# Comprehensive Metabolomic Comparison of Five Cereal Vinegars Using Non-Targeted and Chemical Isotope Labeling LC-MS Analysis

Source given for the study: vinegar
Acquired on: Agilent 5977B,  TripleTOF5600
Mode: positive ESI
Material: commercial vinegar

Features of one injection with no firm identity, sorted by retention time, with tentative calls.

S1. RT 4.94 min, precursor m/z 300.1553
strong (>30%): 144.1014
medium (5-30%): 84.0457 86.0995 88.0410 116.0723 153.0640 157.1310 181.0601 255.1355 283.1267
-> Ion C13H22N3O5+, likely [M+H]+ of C13H21N3O5; structure open.
Annotated peaks: 144.1014 C7H14NO2+; 181.0601 C8H9N2O3+; 255.1355 C12H19N2O4+ (loss of CH3NO)

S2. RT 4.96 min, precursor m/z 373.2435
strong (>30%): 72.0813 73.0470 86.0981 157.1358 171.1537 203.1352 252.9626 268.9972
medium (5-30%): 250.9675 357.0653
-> Ion formula probably C17H33N4O5+. Much of the strong signal is not assigned to this ion.

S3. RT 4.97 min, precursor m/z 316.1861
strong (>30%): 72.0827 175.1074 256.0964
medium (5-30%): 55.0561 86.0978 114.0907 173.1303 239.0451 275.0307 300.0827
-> Ion formula probably C14H26N3O5+. Much of the strong signal is not assigned to this ion.

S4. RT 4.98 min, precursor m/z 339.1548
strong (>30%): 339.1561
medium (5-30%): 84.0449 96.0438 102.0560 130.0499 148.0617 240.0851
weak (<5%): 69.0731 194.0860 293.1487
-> Ion C16H23N2O6+, likely [M+H]+ of C16H22N2O6; structure open.
Annotated peaks: 84.0449 C4H6NO+; 96.0438 C5H6NO+; 102.0560 C4H8NO2+; 130.0499 C5H8NO3+; 148.0617 C5H10NO4+; 293.1487 C15H21N2O4+ (loss of CH2O2); 339.1561 precursor
Chance of each structure for C16H22N2O6 [M+H]+: COC(=O)C(CCC(=O)Oc1ccccn1)NC(=O)OC(C)(C)C 0.12; Pyriferine b, C=C1CCC(OC)C(=O)C1=C(O)C1(C)NC(=O)CCC(N)C(=O)O1 0.04; not listed 0.84

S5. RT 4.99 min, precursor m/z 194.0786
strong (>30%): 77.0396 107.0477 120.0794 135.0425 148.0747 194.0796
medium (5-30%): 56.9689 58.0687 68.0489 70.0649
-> Mass differences fit CH2O2 to 148.0747, C2H2O3 to 120.0794. Small ions: 70.0649 C4H8N+, 68.0489 C4H6N+. Ranked ion formulas (unconfirmed): C8H13NNaO3+ (score 0.09, explains 69%).

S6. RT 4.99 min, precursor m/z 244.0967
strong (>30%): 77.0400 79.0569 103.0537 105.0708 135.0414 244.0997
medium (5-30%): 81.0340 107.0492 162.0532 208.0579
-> Small ions: 105.0708 C8H9+, 103.0537 C8H7+.

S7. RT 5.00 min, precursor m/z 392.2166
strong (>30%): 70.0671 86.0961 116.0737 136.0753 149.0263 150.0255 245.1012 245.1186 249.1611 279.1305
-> Ion formula probably C20H30N3O5+.
Annotated peaks: 86.0961 C5H12N+; 136.0753 C8H10NO+; 245.1012 C9H15N3O5+•; 245.1186 C15H17O3+; 249.1611 C14H21N2O2+
Chance of each structure for C20H29N3O5 [M+H]+: Leu-Tyr-Pro, CC(C)CC(N)C(=O)NC(Cc1ccc(O)cc1)C(=O)N1CCCC1C(=O)O 0.18; Ile-Tyr-Pro, CCC(C)C(N)C(=O)NC(Cc1ccc(O)cc1)C(=O)N1CCCC1C(=O)O 0.12; Tyr-Leu-Pro, CC(C)CC(NC(=O)C(N)Cc1ccc(O)cc1)C(=O)N1CCCC1C(=O)O 0.08; Tyr-Ile-Pro, CCC(C)C(NC(=O)C(N)Cc1ccc(O)cc1)C(=O)N1CCCC1C(=O)O 0.05; not listed 0.57

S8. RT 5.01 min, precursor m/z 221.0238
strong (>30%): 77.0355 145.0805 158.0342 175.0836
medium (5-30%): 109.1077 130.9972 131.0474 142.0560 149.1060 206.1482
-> Not annotated.

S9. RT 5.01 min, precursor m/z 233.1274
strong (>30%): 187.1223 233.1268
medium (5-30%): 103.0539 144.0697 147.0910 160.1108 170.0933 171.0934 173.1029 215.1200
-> Mass differences fit CH2O2 to 187.1223. Ranked ion formulas (unconfirmed): C13H17N2O2+ (score 0.69, explains 42%). The first would be C13H16N2O2 as [M+H]+. Under C13H17N2O2+: peaks explained: 187.1223 C12H15N2+, 147.0910 C9H11N2+, 103.0539 C8H7+.

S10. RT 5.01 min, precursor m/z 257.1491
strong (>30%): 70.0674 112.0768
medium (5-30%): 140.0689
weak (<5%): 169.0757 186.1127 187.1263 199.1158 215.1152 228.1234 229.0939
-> Ion formula probably C12H21N2O4+. Much of the strong signal is not assigned to this ion.

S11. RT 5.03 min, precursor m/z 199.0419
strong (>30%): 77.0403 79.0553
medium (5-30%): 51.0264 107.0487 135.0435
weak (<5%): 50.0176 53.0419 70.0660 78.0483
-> Ion formula probably C9H11O3S+. This spectrum alone may not be enough to confirm it. Much of the strong signal is not assigned to this ion.

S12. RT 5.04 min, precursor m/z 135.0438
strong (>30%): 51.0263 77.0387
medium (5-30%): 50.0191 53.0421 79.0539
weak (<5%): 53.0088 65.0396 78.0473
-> Ion C8H7O2+, likely [M+H]+ of C8H6O2; structure open.
Annotated peaks: 77.0387 C6H5+ (loss of C2H2O2); 79.0539 C6H7+ (loss of C2O2)

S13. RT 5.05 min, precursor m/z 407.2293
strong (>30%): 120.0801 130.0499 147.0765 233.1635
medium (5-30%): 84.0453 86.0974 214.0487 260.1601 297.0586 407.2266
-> Tentatively Phe-Leu-Gln, CC(C)CC(NC(=O)C(N)Cc1ccccc1)C(=O)NC(CCC(N)=O)C(=O)O or a related isomer (C20H30N4O5, [M+H]+).
Annotated peaks: 84.0453 C4H6NO+; 86.0974 C5H12N+; 120.0801 C8H10N+; 130.0499 C5H8NO3+; 147.0765 C5H11N2O3+; 233.1635 C14H21N2O+; 260.1601 C11H22N3O4+; 407.2266 precursor
Chance of each structure for C20H30N4O5 [M+H]+: Phe-Leu-Gln, CC(C)CC(NC(=O)C(N)Cc1ccccc1)C(=O)NC(CCC(N)=O)C(=O)O 0.41; Phe-Ile-Gln, CCC(C)C(NC(=O)C(N)Cc1ccccc1)C(=O)NC(CCC(N)=O)C(=O)O 0.08; not listed 0.51

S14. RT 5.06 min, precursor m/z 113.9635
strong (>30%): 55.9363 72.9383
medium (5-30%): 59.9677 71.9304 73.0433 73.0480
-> Reads as inorganic or metal-containing ion.

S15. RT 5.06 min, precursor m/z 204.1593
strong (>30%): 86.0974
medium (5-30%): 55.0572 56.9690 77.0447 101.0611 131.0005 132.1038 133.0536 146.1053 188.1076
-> Ion formula probably C10H22NO3+. This spectrum alone may not be enough to confirm it.
